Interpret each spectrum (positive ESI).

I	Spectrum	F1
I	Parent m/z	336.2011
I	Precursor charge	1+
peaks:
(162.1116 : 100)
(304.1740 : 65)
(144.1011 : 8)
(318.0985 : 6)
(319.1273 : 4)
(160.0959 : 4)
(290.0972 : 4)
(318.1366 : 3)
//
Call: Mass differences fit CH4O to 304.1740. Candidate ion formulas, none certain: C15H30NO7+ 0.73. Assuming C15H30NO7+: fragment formulas: 304.1740 C14H26NO6+, 162.1116 C7H16NO3+, 160.0959 C7H14NO3+. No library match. Eluted at 100 s.

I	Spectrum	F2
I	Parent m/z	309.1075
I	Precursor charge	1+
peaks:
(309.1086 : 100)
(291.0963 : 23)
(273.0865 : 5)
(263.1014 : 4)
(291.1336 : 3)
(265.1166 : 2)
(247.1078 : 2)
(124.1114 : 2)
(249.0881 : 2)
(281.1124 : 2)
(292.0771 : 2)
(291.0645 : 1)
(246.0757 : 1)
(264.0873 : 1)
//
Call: Mass differences fit H2O to 291.0963, 2 H2O to 273.0865, CO2 to 265.1166, CH2O2 to 263.1014. Candidate ion formulas, none certain: C14H17N2O6+ 0.98. If right, neutral C14H16N2O6, [M+H]+. Assuming C14H17N2O6+: fragments: 291.0963 C14H15N2O5+, 281.1124 C13H17N2O5+, 273.0865 C14H13N2O4+, 265.1166 C13H17N2O4+, 263.1014 C13H15N2O4+, 246.0757 C13H12NO4+, 124.1114 C8H14N+. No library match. Eluted at 65 s.

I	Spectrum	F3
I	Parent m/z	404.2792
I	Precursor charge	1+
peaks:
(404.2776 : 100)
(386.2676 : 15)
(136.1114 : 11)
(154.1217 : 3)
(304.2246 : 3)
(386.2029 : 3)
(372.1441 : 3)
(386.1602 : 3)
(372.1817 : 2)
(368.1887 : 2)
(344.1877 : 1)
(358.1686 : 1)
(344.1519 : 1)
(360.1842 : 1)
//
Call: Mass differences fit H2O to 386.2676. Candidate ion formulas, none certain: C24H38NO4+ 0.76. If right, neutral C24H37NO4, [M+H]+. Assuming C24H38NO4+: fragments: 386.2676 C24H36NO3+, 154.1217 C9H16NO+, 136.1114 C9H14N+. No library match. Eluted at 400 s.

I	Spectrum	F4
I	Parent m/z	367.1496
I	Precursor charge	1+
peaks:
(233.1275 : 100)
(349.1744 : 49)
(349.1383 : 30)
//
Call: Best ion formula, uncertain: C17H23N2O7+. Confidence 0.83. Eluted at 196 s.
Peak assignments: 233.1275 C13H17N2O2+; 349.1383 C17H21N2O6+ loss of H2O

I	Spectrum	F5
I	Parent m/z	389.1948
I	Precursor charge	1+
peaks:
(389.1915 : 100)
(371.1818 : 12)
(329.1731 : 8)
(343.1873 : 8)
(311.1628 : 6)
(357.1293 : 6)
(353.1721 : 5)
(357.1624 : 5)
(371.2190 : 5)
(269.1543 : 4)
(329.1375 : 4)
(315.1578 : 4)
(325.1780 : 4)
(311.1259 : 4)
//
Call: Mass differences fit H2O to 371.1818, 2 H2O to 353.1721, CH2O2 to 343.1873, C2H4O2 to 329.1731. Candidate ion formulas, none certain: C17H30ClN4O4+ 0.12. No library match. Eluted at 452 s.

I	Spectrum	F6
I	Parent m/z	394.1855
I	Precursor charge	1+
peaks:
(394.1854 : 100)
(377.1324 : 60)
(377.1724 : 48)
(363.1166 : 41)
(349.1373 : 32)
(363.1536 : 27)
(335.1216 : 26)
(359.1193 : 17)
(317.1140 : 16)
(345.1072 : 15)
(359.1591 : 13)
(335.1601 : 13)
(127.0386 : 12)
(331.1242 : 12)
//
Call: Fragments with one fitting formula: 127.0386 C6H7O3+. Formula: undetermined. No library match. Eluted at 205 s.

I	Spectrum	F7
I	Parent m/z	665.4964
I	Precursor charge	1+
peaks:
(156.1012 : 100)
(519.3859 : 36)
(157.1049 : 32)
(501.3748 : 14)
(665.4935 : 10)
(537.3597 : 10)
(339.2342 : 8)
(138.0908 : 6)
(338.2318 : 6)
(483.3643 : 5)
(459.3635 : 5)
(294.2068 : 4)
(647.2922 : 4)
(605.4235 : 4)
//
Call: Fragments with one fitting formula: 156.1012 C8H14NO2+, 138.0908 C8H12NO+. Formula: undetermined. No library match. Eluted at 489 s.

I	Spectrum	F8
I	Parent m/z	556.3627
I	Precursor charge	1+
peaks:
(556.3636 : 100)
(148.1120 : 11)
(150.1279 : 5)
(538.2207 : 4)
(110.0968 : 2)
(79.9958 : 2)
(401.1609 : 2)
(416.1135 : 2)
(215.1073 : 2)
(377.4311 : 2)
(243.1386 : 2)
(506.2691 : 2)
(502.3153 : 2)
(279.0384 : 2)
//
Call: Fragments with one fitting formula: 148.1120 C10H14N+. Formula: undetermined. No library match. Eluted at 367 s.

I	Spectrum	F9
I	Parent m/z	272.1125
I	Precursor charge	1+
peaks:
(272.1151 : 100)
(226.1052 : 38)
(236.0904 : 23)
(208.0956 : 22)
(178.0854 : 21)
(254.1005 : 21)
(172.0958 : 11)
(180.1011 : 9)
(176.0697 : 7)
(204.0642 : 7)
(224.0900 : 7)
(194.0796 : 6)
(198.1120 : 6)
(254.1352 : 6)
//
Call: Mass differences fit H2O to 254.1005, 2 H2O to 236.0904, CH2O2 to 226.1052, CH2O2 + H2O to 208.0956. Fragments with one fitting formula: 172.0958 C8H14NO3+. Formula: undetermined. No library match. Eluted at 72 s.

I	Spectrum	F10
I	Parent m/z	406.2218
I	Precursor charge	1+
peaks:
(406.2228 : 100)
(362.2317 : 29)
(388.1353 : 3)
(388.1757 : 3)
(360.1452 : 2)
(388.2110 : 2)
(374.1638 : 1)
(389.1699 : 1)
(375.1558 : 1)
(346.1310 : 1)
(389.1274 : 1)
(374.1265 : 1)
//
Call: Best ion formula, uncertain: C22H32NO6+. Confidence 0.72. Eluted at 225 s.
Peak assignments: 362.2317 C21H32NO4+ loss of CO2; 388.2110 C22H30NO5+ loss of H2O; 406.2228 C22H32NO6+ precursor

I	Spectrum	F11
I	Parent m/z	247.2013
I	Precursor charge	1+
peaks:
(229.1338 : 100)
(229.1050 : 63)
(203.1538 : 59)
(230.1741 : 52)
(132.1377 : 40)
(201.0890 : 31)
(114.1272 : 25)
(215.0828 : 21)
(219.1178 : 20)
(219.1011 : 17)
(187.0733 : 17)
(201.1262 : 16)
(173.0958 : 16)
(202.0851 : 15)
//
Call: The ion is C12H27N2O3+. This scan alone may not settle the call. Eluted at 196 s.

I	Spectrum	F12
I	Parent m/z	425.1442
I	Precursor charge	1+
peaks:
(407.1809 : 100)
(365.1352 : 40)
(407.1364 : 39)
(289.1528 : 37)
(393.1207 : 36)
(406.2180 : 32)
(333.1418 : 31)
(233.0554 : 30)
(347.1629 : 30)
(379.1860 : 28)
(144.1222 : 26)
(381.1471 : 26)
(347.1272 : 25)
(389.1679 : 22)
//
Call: Best ion formula, uncertain: C20H25O10+. This spectrum alone may not be enough to confirm it. Eluted at 237 s.

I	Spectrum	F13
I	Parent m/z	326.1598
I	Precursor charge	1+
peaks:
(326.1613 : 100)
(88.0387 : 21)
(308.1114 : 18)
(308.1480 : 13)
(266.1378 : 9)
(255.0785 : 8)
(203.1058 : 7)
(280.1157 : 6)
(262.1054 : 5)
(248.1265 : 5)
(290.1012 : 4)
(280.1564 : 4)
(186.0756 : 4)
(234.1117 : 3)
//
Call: Mass differences fit H2O to 308.1480, C2H4O2 to 266.1378. Fragments with one fitting formula: 88.0387 C3H6NO2+. Formula: undetermined. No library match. Eluted at 153 s.

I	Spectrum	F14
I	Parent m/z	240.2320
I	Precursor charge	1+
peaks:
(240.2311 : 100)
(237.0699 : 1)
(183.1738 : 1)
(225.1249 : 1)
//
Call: Best ion formula, uncertain: C15H30NO+. May be an in-source fragment. Eluted at 450 s.

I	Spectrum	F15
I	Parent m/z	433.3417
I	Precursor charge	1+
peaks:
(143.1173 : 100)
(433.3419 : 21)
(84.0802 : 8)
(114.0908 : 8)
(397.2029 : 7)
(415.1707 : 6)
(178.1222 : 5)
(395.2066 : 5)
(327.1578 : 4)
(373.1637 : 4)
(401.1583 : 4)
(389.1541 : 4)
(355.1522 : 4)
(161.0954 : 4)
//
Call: Fragments with one fitting formula: 143.1173 C7H15N2O+, 114.0908 C6H12NO+, 84.0802 C5H10N+. Candidate ion formulas, none certain: C26H45N2O3+ 0.33. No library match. Eluted at 377 s.

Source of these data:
Source given for the study: environmental samples
MS platform: LTQ Orbitrap Elite
Material: seawater or river water
Method: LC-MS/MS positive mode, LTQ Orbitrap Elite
Setting: surf zone
Latitude and longitude as deposited: 32.63 N, 117.14 W
Extract: PPL solid-phase extraction
Project: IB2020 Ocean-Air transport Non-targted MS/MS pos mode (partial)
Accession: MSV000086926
